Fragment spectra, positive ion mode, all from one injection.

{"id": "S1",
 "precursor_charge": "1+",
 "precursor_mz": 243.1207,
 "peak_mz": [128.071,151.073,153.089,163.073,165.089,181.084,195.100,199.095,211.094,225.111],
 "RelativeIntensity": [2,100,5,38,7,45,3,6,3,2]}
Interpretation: Unassigned. RT = 2.5 min

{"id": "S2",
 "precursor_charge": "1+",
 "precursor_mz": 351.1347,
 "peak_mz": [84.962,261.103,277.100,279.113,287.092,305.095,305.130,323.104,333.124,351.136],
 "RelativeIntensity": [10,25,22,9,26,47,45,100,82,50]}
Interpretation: Likely formula C20H18N2O4 ([M+H]+, ion C20H19N2O4+). RT = 2.6 min.
Annotated peaks: 351.136: precursor | 333.124: C20H17N2O3+ loss of H2O | 323.104: C18H15N2O4+ loss of C2H4 | 305.130: C19H17N2O2+ loss of CH2O2 | 305.095: C18H13N2O3+ loss of C2H6O | 279.113: C17H15N2O2+ loss of C3H4O2 | 261.103: C17H13N2O+ loss of C3H6O3

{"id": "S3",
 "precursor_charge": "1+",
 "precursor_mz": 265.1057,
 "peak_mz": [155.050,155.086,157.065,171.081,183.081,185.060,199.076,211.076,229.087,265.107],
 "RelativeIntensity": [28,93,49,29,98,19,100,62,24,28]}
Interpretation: By mass alone: 155.086 C12H11+. RT = 2.6 min

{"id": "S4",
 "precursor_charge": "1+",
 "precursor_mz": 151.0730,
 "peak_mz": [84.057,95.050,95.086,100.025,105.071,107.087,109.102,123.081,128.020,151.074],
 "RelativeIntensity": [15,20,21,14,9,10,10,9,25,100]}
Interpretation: By mass alone: 95.086 C7H11+, 95.050 C6H7O+. RT = 2.6 min

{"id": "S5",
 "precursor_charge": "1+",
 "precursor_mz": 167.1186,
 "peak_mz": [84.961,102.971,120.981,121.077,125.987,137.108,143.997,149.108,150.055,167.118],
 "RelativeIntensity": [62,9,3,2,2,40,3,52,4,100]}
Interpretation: The ion is C9H15N2O+. RT = 2.6 min.
Annotated peaks: 167.118: precursor | 149.108: C9H13N2+ loss of H2O | 137.108: C8H13N2+ loss of CH2O

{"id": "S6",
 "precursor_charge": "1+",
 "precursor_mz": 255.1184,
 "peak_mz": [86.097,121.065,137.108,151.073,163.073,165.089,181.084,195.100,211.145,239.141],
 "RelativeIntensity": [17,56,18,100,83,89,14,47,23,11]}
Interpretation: By mass alone: 137.108 C8H13N2+, 121.065 C8H9O+, 86.097 C5H12N+. Possible markers: 86.097 (leucine or isoleucine immonium). RT = 2.6 min

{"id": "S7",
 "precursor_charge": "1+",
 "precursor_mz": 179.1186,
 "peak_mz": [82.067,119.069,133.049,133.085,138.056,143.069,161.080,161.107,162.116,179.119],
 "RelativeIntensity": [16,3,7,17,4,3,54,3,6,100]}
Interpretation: Ion formula probably C10H15N2O+. RT = 2.7 min

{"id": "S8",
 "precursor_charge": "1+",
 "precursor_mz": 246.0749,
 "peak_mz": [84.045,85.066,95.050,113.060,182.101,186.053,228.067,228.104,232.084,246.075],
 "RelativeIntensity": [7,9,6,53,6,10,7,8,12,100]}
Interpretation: Ion formula probably C11H13NNaO4+. RT = 2.7 min.
Annotated peaks: 246.075: precursor | 186.053: C9H9NNaO2+ loss of C2H4O2 | 113.060: C6H9O2+ | 95.050: C6H7O+ | 85.066: C5H9O+ | 84.045: C4H6NO+

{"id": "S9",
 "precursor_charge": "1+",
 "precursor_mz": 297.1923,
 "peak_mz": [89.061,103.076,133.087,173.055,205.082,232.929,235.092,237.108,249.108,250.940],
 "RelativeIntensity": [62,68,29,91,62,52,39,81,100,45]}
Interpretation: Ion formula probably C13H29O7+. Some main peaks are unassigned, so the spectrum may be mixed. RT = 2.7 min

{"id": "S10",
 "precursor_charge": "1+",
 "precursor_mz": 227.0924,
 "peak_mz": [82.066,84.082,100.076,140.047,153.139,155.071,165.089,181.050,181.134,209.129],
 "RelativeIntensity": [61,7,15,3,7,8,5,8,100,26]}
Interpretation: Ion formula probably C11H15O5+. The call may need more than this one scan. Some main peaks are unassigned, so the spectrum may be mixed. RT = 2.8 min

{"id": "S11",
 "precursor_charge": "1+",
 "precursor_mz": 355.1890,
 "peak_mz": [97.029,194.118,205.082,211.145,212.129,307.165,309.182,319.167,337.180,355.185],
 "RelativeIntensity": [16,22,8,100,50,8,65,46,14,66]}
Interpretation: Mass differences fit H2O to 337.180, 2 H2O to 319.167. Formula candidates: C17H27N2O6+ (82% of fragment height). If right, neutral C17H26N2O6, [M+H]+. Assuming C17H27N2O6+: fragments: 319.167 C17H23N2O4+, 309.182 C16H25N2O4+, 212.129 C11H18NO3+, 211.145 C11H19N2O2+, 205.082 C7H13N2O5+, 194.118 C11H16NO2+, 97.029 C5H5O2+. RT = 2.8 min

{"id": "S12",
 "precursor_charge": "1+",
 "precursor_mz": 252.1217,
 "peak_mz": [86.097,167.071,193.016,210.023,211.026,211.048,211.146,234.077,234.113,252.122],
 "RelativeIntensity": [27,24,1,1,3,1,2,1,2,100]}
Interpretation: Ion formula probably C11H19NNaO4+. RT = 2.8 min.
Annotated peaks: 252.122: precursor | 167.071: C9H11O3+ loss of C2H8NNaO | 86.097: C5H12N+

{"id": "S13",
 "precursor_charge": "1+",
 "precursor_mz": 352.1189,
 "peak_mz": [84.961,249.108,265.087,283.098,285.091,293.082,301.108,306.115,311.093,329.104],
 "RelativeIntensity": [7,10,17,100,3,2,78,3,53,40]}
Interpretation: Formula candidates: C20H18NO5+ (68% of fragment height); C12H22N3O7S+ (75% of fragment height). If right, neutral C20H17NO5, [M+H]+. Assuming C20H18NO5+: peaks explained: 311.093 C18H15O5+, 283.098 C17H15O4+, 265.087 C17H13O3+. RT = 2.8 min

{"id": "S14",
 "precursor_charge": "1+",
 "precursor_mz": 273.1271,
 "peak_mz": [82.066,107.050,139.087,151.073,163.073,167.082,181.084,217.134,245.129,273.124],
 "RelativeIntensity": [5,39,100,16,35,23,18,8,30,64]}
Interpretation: By mass alone: 167.082 C8H11N2O2+, 139.087 C7H11N2O+, 107.050 C7H7O+, 82.066 C5H8N+. RT = 2.8 min

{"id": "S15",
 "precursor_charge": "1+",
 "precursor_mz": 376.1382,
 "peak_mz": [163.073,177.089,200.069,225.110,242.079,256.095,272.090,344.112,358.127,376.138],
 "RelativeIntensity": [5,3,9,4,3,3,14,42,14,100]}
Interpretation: Ion formula probably C17H23NNaO7+. RT = 2.8 min.
Annotated peaks: 376.138: precursor | 358.127: C17H21NNaO6+ loss of H2O | 344.112: C16H19NNaO6+ loss of CH4O | 272.090: C13H15NNaO4+ | 256.095: C13H15NNaO3+ | 242.079: C12H13NNaO3+ | 225.110: C10H18NaO4+ | 200.069: C10H11NNaO2+ | 177.089: C9H14NaO2+ | 163.073: C8H12NaO2+

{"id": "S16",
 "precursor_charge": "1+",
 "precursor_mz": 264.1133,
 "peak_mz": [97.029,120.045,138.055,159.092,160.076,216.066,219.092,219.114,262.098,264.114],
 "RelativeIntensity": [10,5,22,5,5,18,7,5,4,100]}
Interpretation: Mass differences fit CH3NO to 219.092. By mass alone: 159.092 C10H11N2+, 97.029 C5H5O2+. Possible markers: 159.092 (tryptophan immonium). RT = 2.9 min

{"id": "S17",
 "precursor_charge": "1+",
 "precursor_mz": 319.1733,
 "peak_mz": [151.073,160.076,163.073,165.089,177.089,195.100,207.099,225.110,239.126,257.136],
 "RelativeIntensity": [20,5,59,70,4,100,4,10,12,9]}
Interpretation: [M+H]+ of C11H22N6O5; a weak lead is COCN(CO)c1nc(NCO)nc(N(COC)COC)n1 or something close to it. RT = 2.9 min.
Annotated peaks: 257.136: C9H17N6O3+ loss of C2H6O2 | 239.126: C9H15N6O2+ loss of C2H8O3 | 225.110: C8H13N6O2+ loss of C3H10O3 | 195.100: C6H15N2O5+
Chance of each structure for C11H22N6O5 [M+H]+: COCN(CO)c1nc(NCO)nc(N(COC)COC)n1 0.30 | COCNc1nc(N(CO)COC)nc(N(CO)COC)n1 0.24 | not listed 0.46

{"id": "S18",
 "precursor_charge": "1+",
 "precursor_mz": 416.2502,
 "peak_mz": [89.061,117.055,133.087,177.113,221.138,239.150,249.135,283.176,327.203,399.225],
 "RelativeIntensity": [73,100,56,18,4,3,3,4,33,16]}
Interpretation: [M+NH4]+ of C17H34O10; a weak lead is COC(=O)COCCOCCOCCOCCOCCOCCOCCO or something close to it. Likely class: Carboxylic acids and derivatives. RT = 2.9 min.
Annotated peaks: 399.225: C17H35O10+ loss of NH3 | 327.203: C14H31O8+ loss of C3H7NO2 | 177.113: C8H17O4+ | 133.087: C6H13O3+ | 117.055: C5H9O3+ | 89.061: C4H9O2+
Chance of each structure for C17H34O10 [M+NH4]+: COC(=O)COCCOCCOCCOCCOCCOCCOCCO 0.38 | not listed 0.62

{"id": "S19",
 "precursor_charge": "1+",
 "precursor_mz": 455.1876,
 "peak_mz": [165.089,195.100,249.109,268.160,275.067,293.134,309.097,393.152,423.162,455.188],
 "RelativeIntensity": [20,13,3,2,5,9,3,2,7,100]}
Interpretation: Mass differences fit CH4O to 423.162, C6H10O5 to 293.134. RT = 3.0 min

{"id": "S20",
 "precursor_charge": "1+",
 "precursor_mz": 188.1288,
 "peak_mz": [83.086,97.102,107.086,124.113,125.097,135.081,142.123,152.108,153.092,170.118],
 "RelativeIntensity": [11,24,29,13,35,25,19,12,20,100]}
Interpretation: Tentatively 9-amino-9-oxononanoic acid, NC(=O)CCCCCCCC(=O)O (C9H17NO3, [M+H]+). Likely class: Fatty Acyls. RT = 3.0 min.
Annotated peaks: 170.118: C9H16NO2+ loss of H2O | 153.092: C9H13O2+ loss of H2O + NH3 | 152.108: C9H14NO+ loss of 2 H2O | 142.123: C8H16NO+ loss of CH2O2 | 135.081: C9H11O+ loss of 2 H2O + NH3 | 125.097: C8H13O+ loss of CH5NO2 | 124.113: C8H14N+ loss of CH2O2 + H2O | 107.086: C8H11+ loss of CH7NO3 | 97.102: C7H13+ loss of C2H5NO3 | 83.086: C6H11+
Chance of each structure for C9H17NO3 [M+H]+: 9-amino-9-oxononanoic acid, NC(=O)CCCCCCCC(=O)O 0.53 | 8-amino-7-oxononanoic acid, CC(N)C(=O)CCCCCC(=O)O 0.07 | 8-amino-2-methyl-8-oxooctanoic acid, CC(CCCCCC(N)=O)C(=O)O 0.05 | not listed 0.35

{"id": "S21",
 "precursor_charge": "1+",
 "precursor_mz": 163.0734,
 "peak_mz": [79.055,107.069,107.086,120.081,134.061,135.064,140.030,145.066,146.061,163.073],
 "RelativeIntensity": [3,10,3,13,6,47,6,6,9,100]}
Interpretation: By mass alone: 107.086 C8H11+, 79.055 C6H7+. RT = 3.0 min

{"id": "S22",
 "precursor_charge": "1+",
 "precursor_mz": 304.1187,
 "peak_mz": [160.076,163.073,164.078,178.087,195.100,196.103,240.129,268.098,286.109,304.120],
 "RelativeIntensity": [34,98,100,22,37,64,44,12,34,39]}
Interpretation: The ion is C16H18NO5+. A better scan would help confirm this. Some main peaks are unassigned, so the spectrum may be mixed. RT = 3.1 min

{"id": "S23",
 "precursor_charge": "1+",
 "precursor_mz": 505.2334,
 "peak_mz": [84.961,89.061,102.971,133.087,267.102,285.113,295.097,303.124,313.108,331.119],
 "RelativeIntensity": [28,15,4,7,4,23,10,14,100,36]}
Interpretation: By mass alone: 133.087 C6H13O3+, 89.061 C4H9O2+. RT = 3.1 min

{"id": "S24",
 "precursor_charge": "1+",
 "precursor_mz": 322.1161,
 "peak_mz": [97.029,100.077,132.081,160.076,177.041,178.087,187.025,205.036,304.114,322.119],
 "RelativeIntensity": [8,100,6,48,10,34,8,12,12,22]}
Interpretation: By mass alone: 132.081 C9H10N+, 100.077 C5H10NO+, 97.029 C5H5O2+. RT = 3.1 min

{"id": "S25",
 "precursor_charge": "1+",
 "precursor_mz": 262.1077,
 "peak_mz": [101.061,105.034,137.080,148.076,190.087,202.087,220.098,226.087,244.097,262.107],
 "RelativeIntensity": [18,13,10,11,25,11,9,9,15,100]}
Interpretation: Mass differences fit H2O to 244.097, 2 H2O to 226.087, C2H2O to 220.098, C2H4O2 to 202.087. By mass alone: 101.061 C5H9O2+. RT = 3.2 min

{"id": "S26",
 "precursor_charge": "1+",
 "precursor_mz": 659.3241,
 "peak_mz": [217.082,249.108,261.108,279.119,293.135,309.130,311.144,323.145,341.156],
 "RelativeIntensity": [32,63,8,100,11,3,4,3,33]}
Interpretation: Ion formula probably C22H44N12NaO10+. RT = 3.2 min.
Annotated peaks: 261.108: C9H14N6NaO2+ | 217.082: C7H10N6NaO+
Chance of each structure for C11H22N6O5 [2M+Na]+: COCN(CO)c1nc(NCO)nc(N(COC)COC)n1 0.30 | COCNc1nc(N(CO)COC)nc(N(CO)COC)n1 0.10 | COCN(CO)c1nc(N(C)CO)nc(N(CO)COC)n1 (in silico) 0.03 | not listed 0.57

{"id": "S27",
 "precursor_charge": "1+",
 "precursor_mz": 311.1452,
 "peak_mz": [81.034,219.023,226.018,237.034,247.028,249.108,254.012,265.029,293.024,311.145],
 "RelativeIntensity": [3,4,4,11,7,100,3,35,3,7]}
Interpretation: Likely formula C10H20N6O4 ([M+Na]+, ion C10H20N6NaO4+). Likely class: Organooxygen compounds. Another ion of the same compound would help confirm this. RT = 3.2 min.
Annotated peaks: 311.145: precursor | 249.108: C8H14N6NaO2+ loss of C2H6O2

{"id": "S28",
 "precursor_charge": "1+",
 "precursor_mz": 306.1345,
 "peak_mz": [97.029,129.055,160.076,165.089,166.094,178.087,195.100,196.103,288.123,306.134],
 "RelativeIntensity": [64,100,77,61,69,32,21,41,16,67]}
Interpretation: Ion formula probably C16H20NO5+. RT = 3.2 min.
Annotated peaks: 306.134: precursor | 178.087: C10H12NO2+ | 160.076: C10H10NO+ | 129.055: C6H9O3+ | 97.029: C5H5O2+

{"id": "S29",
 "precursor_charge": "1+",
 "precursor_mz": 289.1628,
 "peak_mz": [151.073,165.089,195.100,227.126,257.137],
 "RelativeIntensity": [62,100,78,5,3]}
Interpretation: [M+H]+ of C10H20N6O4; a weak lead is COCN(CO)c1nc(N)nc(N(COC)COC)n1 or something close to it. Likely class: Organooxygen compounds. RT = 3.2 min.
Annotated peaks: 227.126: C8H15N6O2+ loss of C2H6O2 | 195.100: C7H11N6O+ loss of C3H10O3 | 165.089: C5H13N2O4+
Chance of each structure for C10H20N6O4 [M+H]+: COCN(CO)c1nc(N)nc(N(COC)COC)n1 0.47 | COCNc1nc(NCOC)nc(N(CO)COC)n1 0.13 | not listed 0.40

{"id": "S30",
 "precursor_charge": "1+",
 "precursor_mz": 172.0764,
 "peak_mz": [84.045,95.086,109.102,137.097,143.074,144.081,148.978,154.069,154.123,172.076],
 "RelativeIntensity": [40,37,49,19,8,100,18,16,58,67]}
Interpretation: Likely formula C11H9NO ([M+H]+, ion C11H10NO+). RT = 3.2 min

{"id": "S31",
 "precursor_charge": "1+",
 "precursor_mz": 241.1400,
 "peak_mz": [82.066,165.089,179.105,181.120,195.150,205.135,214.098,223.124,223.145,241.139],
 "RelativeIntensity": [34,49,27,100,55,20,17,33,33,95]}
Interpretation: Unassigned. RT = 3.2 min

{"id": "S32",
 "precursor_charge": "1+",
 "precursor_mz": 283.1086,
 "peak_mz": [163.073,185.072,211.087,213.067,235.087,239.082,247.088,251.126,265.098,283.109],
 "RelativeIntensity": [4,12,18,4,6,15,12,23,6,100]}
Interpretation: Likely formula C16H14N2O3 ([M+H]+, ion C16H15N2O3+). RT = 3.2 min.
Annotated peaks: 283.109: precursor | 265.098: C16H13N2O2+ loss of H2O | 247.088: C16H11N2O+ loss of 2 H2O | 239.082: C14H11N2O2+ loss of C2H4O | 235.087: C15H11N2O+ loss of CH4O2 | 213.067: C12H9N2O2+ loss of C4H6O | 211.087: C13H11N2O+ loss of C3H4O2 | 185.072: C11H9N2O+ loss of C5H6O2

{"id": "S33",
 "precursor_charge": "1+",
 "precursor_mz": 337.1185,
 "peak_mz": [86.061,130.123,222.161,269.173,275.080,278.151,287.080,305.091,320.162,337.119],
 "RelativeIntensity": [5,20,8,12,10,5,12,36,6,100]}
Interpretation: Likely formula C17H18N2O4 ([M+Na]+, ion C17H18N2NaO4+). A better scan would help confirm this. RT = 3.2 min.
Annotated peaks: 337.119: precursor | 305.091: C16H14N2NaO3+ loss of CH4O | 275.080: C15H12N2NaO2+ loss of C2H6O2 | 86.061: C4H8NO+
Chance of each structure for C17H18N2O4 [M+Na]+: COC(CC(=O)c1nccc2c1[nH]c1ccccc12)C(O)CO (in silico) 0.11 | not listed 0.89

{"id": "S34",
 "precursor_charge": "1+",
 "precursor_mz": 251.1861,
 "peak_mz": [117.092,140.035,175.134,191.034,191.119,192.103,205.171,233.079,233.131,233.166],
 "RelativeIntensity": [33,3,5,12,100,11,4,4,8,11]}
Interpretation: The ion is C12H27O5+. A better scan would help confirm this. Some main peaks are unassigned, so the spectrum may be mixed. RT = 3.3 min

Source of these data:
Organism or sample type: Epicoccum nigrum
MS platform: Q Exactive
Preparation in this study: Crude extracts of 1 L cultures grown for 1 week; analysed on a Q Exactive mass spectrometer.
Material: crude extract of culture
Time: 1 week
Strain: cf0051
Setting: dark
Project: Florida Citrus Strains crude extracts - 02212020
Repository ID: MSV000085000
